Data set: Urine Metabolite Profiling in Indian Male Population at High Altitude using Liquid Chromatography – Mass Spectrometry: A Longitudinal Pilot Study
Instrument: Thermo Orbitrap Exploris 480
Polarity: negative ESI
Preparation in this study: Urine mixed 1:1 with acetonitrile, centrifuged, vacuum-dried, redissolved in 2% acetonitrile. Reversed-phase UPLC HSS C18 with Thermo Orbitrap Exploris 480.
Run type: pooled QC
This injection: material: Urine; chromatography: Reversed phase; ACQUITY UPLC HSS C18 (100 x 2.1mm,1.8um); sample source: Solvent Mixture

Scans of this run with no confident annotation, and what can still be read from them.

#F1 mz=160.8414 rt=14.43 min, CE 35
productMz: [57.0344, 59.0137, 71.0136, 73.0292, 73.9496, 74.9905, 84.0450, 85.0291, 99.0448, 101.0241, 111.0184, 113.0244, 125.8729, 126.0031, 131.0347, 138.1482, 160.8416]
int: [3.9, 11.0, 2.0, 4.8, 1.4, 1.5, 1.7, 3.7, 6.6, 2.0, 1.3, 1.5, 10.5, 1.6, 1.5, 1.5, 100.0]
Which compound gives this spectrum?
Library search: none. No formula scored well.

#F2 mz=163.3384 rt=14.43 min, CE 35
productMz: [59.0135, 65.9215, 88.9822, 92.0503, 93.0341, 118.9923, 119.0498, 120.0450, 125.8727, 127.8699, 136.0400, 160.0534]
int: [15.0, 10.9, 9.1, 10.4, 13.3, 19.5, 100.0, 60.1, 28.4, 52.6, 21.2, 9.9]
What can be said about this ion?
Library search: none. No formula scored well.

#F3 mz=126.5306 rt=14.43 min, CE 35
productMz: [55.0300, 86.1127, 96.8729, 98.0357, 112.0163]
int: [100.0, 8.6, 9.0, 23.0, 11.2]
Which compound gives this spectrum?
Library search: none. No formula scored well.
